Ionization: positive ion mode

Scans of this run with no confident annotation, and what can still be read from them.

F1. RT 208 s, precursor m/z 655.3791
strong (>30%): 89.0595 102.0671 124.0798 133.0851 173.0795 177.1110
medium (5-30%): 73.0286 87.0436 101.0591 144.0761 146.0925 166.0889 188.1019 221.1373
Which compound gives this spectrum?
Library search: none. No confident formula. By mass alone: 144.0761 C5H10N3O2+, 89.0595 C4H9O2+, 87.0436 C4H7O2+, 73.0286 C3H5O2+. Possible markers: 89.0595 (polyethylene glycol unit).

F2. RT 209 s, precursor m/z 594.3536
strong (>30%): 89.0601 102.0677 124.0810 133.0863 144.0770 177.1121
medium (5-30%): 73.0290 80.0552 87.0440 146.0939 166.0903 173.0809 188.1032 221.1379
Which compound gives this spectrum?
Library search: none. No confident formula. By mass alone: 133.0863 C6H13O3+, 89.0601 C4H9O2+, 87.0440 C4H7O2+, 73.0290 C3H5O2+. Possible markers: 133.0863 (polyethylene glycol unit), 89.0601 (polyethylene glycol unit).

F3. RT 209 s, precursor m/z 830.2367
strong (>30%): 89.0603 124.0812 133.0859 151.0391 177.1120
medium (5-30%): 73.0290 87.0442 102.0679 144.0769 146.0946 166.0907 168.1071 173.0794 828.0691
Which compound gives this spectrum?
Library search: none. No confident formula. By mass alone: 89.0603 C4H9O2+, 87.0442 C4H7O2+, 73.0290 C3H5O2+. Possible markers: 89.0603 (polyethylene glycol unit).

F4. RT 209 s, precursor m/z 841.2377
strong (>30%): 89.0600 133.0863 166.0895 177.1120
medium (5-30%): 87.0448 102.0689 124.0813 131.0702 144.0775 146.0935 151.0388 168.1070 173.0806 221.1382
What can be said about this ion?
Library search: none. No confident formula. By mass alone: 133.0863 C6H13O3+, 89.0600 C4H9O2+, 87.0448 C4H7O2+. Possible markers: 133.0863 (polyethylene glycol unit), 89.0600 (polyethylene glycol unit).

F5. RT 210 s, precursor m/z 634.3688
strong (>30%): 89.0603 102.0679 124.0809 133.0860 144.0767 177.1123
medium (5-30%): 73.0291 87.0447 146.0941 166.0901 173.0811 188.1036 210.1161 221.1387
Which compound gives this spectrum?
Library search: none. No confident formula. By mass alone: 144.0767 C5H10N3O2+, 89.0603 C4H9O2+, 87.0447 C4H7O2+, 73.0291 C3H5O2+. Possible markers: 89.0603 (polyethylene glycol unit).

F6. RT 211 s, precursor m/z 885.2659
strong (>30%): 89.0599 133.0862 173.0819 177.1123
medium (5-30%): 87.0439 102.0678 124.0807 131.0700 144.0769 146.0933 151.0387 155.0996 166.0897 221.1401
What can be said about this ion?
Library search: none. No confident formula. By mass alone: 133.0862 C6H13O3+, 89.0599 C4H9O2+, 87.0439 C4H7O2+. Possible markers: 133.0862 (polyethylene glycol unit), 89.0599 (polyethylene glycol unit).

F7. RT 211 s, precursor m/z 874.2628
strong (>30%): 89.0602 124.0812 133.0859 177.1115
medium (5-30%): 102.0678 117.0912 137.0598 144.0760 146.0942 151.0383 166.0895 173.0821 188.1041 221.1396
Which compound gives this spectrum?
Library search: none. No confident formula. By mass alone: 144.0760 C5H10N3O2+, 89.0602 C4H9O2+. Possible markers: 89.0602 (polyethylene glycol unit).

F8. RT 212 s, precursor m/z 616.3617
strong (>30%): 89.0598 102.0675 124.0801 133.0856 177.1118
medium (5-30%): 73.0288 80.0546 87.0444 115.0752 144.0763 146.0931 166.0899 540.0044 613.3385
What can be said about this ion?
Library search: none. No confident formula. By mass alone: 144.0763 C5H10N3O2+, 89.0598 C4H9O2+, 87.0444 C4H7O2+, 73.0288 C3H5O2+. Possible markers: 89.0598 (polyethylene glycol unit).

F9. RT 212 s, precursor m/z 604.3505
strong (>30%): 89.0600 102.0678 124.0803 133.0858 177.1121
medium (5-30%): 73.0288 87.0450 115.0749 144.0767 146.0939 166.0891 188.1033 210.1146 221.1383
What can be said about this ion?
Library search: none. No confident formula. By mass alone: 144.0767 C5H10N3O2+, 89.0600 C4H9O2+, 87.0450 C4H7O2+, 73.0288 C3H5O2+. Possible markers: 89.0600 (polyethylene glycol unit).

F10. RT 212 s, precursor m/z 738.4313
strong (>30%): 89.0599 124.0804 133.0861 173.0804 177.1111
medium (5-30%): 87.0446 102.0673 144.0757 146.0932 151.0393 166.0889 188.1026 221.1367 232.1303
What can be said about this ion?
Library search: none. No confident formula. By mass alone: 89.0599 C4H9O2+, 87.0446 C4H7O2+. Possible markers: 89.0599 (polyethylene glycol unit).

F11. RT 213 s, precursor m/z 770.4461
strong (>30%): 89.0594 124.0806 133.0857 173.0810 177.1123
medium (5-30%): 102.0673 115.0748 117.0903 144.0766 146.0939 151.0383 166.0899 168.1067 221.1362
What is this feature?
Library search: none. No confident formula. By mass alone: 144.0766 C5H10N3O2+, 89.0594 C4H9O2+. Possible markers: 89.0594 (polyethylene glycol unit).

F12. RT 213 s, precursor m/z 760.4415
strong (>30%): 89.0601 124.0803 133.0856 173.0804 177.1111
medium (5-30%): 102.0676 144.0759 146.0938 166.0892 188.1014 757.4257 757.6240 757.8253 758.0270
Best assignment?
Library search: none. No confident formula. By mass alone: 89.0601 C4H9O2+. Possible markers: 89.0601 (polyethylene glycol unit).

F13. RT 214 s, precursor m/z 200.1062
strong (>30%): 109.0520 [C6H7NO+•]
medium (5-30%): 106.0654 [C7H8N+ (C6H6O lost)] 107.0730 [C7H9N+•] 108.0444 [C6H6NO+ (C7H8 lost)] 185.0835 200.1064 [C13H14NO+ (precursor)]
weak (<5%): 80.0507 110.0550 167.0716 184.0777
What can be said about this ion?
Tentatively 3-(4-methylanilino)phenol, Cc1ccc(Nc2cccc(O)c2)cc1 or a related isomer (C13H13NO, [M+H]+). Class: Benzene and substituted derivatives. (p = 0.51)

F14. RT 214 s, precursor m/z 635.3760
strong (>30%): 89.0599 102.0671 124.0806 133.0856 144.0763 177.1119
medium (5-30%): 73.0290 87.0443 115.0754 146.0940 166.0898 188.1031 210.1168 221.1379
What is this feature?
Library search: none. No confident formula. By mass alone: 144.0763 C5H10N3O2+, 89.0599 C4H9O2+, 87.0443 C4H7O2+, 73.0290 C3H5O2+. Possible markers: 89.0599 (polyethylene glycol unit).

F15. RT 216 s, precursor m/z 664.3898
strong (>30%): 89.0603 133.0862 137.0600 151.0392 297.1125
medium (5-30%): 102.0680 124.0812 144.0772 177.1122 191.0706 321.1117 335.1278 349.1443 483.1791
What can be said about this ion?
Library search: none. No confident formula. By mass alone: 133.0862 C6H13O3+, 89.0603 C4H9O2+. Possible markers: 133.0862 (polyethylene glycol unit), 89.0603 (polyethylene glycol unit).

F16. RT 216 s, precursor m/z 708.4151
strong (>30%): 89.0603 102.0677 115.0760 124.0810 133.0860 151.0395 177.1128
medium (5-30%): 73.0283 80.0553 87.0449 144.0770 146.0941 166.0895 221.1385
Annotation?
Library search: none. No confident formula. By mass alone: 115.0760 C6H11O2+, 89.0603 C4H9O2+, 87.0449 C4H7O2+, 73.0283 C3H5O2+. Possible markers: 89.0603 (polyethylene glycol unit).

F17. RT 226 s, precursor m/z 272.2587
strong (>30%): 104.0711 [C4H10NO2+] 272.2585 [C16H34NO2+ (precursor)]
weak (<5%): 58.0684 71.0871 85.1018 88.0774 102.0541 [C4H8NO2+] 105.0754 254.2480 256.2608
Which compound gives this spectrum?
[M+H]+ of C16H33NO2; probably 2-(Dodecyldimethylammonio)acetate, CCCCCCCCCCCC[N+](C)(C)CC(=O)[O-] or a near isomer. Class: Carboxylic acids and derivatives. (p = 0.79).
Candidates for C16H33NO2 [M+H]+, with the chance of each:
- 2-(Dodecyldimethylammonio)acetate, CCCCCCCCCCCC[N+](C)(C)CC(=O)[O-] 0.79
- other 0.21

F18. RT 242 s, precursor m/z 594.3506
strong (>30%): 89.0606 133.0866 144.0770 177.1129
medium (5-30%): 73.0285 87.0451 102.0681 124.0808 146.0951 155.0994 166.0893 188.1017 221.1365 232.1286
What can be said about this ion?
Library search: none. No confident formula. By mass alone: 133.0866 C6H13O3+, 89.0606 C4H9O2+, 87.0451 C4H7O2+, 73.0285 C3H5O2+. Possible markers: 133.0866 (polyethylene glycol unit), 89.0606 (polyethylene glycol unit).

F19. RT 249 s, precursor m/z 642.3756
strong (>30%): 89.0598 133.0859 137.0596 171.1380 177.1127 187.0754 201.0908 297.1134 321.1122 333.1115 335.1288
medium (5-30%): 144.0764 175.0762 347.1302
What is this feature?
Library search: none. No confident formula. By mass alone: 144.0764 C5H10N3O2+, 89.0598 C4H9O2+. Possible markers: 89.0598 (polyethylene glycol unit).

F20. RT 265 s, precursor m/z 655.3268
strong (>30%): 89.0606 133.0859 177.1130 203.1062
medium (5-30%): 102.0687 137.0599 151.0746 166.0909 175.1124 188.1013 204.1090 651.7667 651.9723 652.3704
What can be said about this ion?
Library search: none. No confident formula. By mass alone: 89.0606 C4H9O2+. Possible markers: 89.0606 (polyethylene glycol unit).

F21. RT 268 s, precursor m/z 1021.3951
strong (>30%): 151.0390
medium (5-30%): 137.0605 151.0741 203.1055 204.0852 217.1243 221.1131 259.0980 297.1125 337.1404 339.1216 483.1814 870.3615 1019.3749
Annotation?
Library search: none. No confident formula. By mass alone: 137.0605 C8H9O2+.

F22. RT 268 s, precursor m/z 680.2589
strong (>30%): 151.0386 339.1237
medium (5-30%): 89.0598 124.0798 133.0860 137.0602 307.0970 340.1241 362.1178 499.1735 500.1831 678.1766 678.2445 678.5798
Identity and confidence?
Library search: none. No confident formula. By mass alone: 89.0598 C4H9O2+. Possible markers: 89.0598 (polyethylene glycol unit).

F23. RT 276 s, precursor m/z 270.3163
strong (>30%): 158.1901 [C10H24N+] 270.3164 [C18H40N+ (precursor)]
medium (5-30%): 159.1950
weak (<5%): 156.1712
What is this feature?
[M]+ of C18H40N, probably Dimethyldioctylammonium, CCCCCCCC[N+](C)(C)CCCCCCCC. Class: Organonitrogen compounds. (p = 0.83).
Candidates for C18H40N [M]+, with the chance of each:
- Dimethyldioctylammonium, CCCCCCCC[N+](C)(C)CCCCCCCC 0.83
- other 0.17

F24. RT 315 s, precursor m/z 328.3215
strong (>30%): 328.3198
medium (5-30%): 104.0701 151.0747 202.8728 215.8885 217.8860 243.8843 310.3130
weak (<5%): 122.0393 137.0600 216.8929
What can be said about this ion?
The ion is C20H42NO2+.

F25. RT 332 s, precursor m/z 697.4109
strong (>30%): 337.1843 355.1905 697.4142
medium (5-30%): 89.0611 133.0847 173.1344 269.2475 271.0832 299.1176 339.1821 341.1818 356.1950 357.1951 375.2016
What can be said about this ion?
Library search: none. No confident formula.

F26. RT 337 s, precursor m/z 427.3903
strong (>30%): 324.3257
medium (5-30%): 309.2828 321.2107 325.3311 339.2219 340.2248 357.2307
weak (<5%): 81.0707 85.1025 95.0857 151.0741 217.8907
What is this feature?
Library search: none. Tentative formulas, best first: C25H51N2O3+ 0.28.

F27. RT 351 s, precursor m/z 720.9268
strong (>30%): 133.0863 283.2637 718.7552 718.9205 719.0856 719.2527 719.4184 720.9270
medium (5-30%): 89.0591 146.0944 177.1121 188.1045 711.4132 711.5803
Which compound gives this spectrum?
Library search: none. No confident formula. By mass alone: 133.0863 C6H13O3+, 89.0591 C4H9O2+. Possible markers: 133.0863 (polyethylene glycol unit), 89.0591 (polyethylene glycol unit).

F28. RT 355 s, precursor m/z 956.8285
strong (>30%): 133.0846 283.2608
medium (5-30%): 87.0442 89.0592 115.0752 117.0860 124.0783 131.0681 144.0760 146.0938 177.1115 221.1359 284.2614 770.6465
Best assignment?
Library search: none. No confident formula. By mass alone: 144.0760 C5H10N3O2+, 89.0592 C4H9O2+, 87.0442 C4H7O2+.

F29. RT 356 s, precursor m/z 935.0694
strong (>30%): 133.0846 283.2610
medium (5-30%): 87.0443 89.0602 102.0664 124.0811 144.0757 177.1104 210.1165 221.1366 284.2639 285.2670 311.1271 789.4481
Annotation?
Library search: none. No confident formula. By mass alone: 89.0602 C4H9O2+, 87.0443 C4H7O2+. Possible markers: 89.0602 (polyethylene glycol unit).
